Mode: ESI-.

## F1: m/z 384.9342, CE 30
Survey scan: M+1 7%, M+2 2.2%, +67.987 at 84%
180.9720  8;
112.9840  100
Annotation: Probably not a sample metabolite as such: salt cluster ion, C6O6F9Na2-. (p = 0.96). Eluted at 467 s.

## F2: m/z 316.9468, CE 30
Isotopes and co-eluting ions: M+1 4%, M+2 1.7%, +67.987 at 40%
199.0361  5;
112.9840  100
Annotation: Probably not a sample metabolite as such: salt cluster ion, C5H5O10Na4-. A better scan would help confirm this. (p = 0.88). Eluted at 466 s.

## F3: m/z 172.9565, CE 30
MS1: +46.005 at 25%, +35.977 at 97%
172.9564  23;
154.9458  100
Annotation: Reads as inorganic or metal-containing ion. A better scan would help confirm this. (p = 0.78). Eluted at 449 s.

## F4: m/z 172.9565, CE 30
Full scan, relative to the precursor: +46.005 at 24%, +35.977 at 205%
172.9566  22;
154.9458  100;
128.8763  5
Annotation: Reads as inorganic or metal-containing ion. A better scan would help confirm this. (p = 0.78). Eluted at 433 s.

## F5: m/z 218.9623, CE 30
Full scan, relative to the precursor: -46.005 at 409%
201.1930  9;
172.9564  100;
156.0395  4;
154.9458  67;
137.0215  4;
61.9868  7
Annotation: Neutral losses: CH2O2 to 172.9564, CH2O2 + H2O to 154.9458. Ranked ion formulas (unconfirmed): C6H4ClN2O3S- 0.55; C5H4N2O4PS- 0.11. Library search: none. Eluted at 463 s.

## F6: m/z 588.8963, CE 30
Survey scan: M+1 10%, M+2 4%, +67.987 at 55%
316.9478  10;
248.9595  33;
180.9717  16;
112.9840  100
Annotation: Reads as inorganic or metal-containing ion. (p = 0.80). Eluted at 468 s.

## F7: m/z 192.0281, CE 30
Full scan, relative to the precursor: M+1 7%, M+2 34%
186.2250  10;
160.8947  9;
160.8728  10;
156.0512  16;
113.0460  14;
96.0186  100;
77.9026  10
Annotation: Neutral losses: HCl to 156.0512. No confident formula. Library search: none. Eluted at 446 s.

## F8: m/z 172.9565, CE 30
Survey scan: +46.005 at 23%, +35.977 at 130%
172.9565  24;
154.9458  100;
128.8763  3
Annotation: Reads as inorganic or metal-containing ion. A better scan would help confirm this. (p = 0.78). Eluted at 446 s.

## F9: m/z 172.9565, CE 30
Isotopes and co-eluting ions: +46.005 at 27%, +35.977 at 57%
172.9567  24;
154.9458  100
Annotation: Reads as inorganic or metal-containing ion. A better scan would help confirm this. (p = 0.78). Eluted at 452 s.

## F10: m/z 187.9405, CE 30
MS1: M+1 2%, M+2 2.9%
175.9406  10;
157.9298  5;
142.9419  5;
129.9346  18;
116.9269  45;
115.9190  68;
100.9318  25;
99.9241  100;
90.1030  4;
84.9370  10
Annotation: Reads as inorganic or metal-containing ion. (p = 0.80). Eluted at 440 s.

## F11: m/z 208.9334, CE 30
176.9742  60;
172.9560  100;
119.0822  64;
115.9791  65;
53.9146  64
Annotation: Reads as inorganic or metal-containing ion. (p = 0.65). Eluted at 457 s.

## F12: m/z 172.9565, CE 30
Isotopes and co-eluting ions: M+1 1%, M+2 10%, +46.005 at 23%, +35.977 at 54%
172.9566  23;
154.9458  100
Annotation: Reads as inorganic or metal-containing ion. A better scan would help confirm this. (p = 0.78). Eluted at 455 s.

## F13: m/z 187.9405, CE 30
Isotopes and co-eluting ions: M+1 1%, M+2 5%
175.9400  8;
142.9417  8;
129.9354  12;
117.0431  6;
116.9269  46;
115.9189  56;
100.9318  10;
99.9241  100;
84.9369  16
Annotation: Reads as inorganic or metal-containing ion. (p = 0.80). Eluted at 433 s.

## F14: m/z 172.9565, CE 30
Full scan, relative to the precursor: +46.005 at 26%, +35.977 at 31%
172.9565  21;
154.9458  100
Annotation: Reads as inorganic or metal-containing ion. A better scan would help confirm this. (p = 0.78). Eluted at 465 s.

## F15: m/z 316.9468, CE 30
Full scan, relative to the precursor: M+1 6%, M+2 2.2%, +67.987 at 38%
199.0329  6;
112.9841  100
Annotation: Reads as inorganic or metal-containing ion. (p = 0.80). Eluted at 460 s.

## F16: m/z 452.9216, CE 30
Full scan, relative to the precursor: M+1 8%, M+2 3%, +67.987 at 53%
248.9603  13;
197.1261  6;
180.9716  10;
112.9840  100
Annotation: Reads as inorganic or metal-containing ion. (p = 0.80). Eluted at 467 s.

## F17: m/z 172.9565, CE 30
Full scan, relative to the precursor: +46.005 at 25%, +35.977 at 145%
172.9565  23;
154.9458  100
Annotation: Reads as inorganic or metal-containing ion. A better scan would help confirm this. (p = 0.78). Eluted at 439 s.

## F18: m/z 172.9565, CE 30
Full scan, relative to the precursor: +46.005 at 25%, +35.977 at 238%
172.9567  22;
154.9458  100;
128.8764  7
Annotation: Reads as inorganic or metal-containing ion. A better scan would help confirm this. (p = 0.78). Eluted at 436 s.

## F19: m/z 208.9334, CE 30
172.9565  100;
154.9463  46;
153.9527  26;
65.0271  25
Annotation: Reads as inorganic or metal-containing ion. (p = 0.65). Eluted at 434 s.

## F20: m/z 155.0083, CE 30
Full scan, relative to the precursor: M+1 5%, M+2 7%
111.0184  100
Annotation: [M-H]- of C5H4N2O4; best candidate, uncertain: Orotic acid, O=C(O)c1cc(O)nc(O)n1. A better scan would help confirm this. (p = 0.53). Eluted at 451 s.
Chance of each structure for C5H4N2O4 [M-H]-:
  Orotic acid, O=C(O)c1cc(O)nc(O)n1 0.53
  not listed 0.47
Peak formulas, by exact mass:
  111.0184 C4H3N2O2-

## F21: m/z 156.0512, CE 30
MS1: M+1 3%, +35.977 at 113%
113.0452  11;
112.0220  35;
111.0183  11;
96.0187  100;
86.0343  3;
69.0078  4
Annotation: Neutral losses: HNCO to 113.0452. No confident formula. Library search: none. Eluted at 456 s.

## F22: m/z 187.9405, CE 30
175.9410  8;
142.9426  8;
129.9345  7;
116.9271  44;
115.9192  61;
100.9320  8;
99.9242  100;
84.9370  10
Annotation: Reads as inorganic or metal-containing ion. (p = 0.80). Eluted at 436 s.

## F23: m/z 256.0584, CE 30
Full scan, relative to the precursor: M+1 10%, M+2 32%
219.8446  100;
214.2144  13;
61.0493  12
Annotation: Tentative composition C8H15ClNO6-. A better scan would help confirm this. Much of the strong signal is not assigned to this ion. Eluted at 434 s.

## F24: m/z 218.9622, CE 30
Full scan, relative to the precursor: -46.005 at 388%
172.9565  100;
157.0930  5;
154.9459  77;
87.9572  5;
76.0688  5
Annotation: Reads as inorganic or metal-containing ion. (p = 0.65). Eluted at 440 s.

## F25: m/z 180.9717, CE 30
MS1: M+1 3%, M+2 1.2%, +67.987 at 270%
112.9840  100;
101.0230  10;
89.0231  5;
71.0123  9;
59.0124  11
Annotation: No confident formula. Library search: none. Eluted at 467 s.

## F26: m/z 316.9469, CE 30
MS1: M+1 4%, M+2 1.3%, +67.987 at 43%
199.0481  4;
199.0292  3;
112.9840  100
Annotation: Probably not a sample metabolite as such: salt cluster ion, C5HO6F6Na2-. (p = 0.95). Eluted at 463 s.

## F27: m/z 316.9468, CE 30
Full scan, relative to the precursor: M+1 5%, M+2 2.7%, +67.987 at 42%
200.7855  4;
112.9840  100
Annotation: Probably not a sample metabolite as such: salt cluster ion, C5H5O10Na4-. A better scan would help confirm this. (p = 0.88). Eluted at 457 s.

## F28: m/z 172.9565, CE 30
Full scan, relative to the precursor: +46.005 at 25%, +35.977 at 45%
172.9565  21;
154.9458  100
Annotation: Reads as inorganic or metal-containing ion. A better scan would help confirm this. (p = 0.78). Eluted at 458 s.

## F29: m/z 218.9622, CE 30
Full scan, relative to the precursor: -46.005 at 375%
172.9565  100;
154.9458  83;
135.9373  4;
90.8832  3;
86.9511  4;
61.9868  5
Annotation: Neutral losses: CH2O2 to 172.9565, CH2O2 + H2O to 154.9458. Ranked ion formulas (unconfirmed): C6H4ClN2O3S- 0.57; C5H4N2O4PS- 0.12. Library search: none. Eluted at 459 s.

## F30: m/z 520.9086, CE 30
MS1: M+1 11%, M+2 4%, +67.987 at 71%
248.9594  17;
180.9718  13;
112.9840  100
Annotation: Reads as inorganic or metal-containing ion. (p = 0.80). Eluted at 467 s.

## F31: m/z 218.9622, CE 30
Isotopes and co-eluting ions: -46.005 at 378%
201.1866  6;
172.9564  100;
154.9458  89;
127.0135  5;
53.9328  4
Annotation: Reads as inorganic or metal-containing ion. (p = 0.65). Eluted at 456 s.

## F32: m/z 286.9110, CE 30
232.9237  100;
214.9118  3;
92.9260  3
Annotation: Reads as inorganic or metal-containing ion. (p = 0.65). Eluted at 436 s.

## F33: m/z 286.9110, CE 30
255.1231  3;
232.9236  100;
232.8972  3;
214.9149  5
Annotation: Ranked ion formulas (unconfirmed): C10H5BrClO3- 0.09. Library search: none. Eluted at 446 s.

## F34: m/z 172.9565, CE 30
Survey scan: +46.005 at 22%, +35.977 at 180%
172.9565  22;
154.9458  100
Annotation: Reads as inorganic or metal-containing ion. A better scan would help confirm this. (p = 0.78). Eluted at 442 s.

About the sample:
Source: Homo sapiens
Mass spectrometer: Thermo Q Exactive Plus Orbitrap
Material: jejunum lumen supernatant
Method: HILIC, negative mode
Time: time point 20
This injection: factor: Time point 20
Data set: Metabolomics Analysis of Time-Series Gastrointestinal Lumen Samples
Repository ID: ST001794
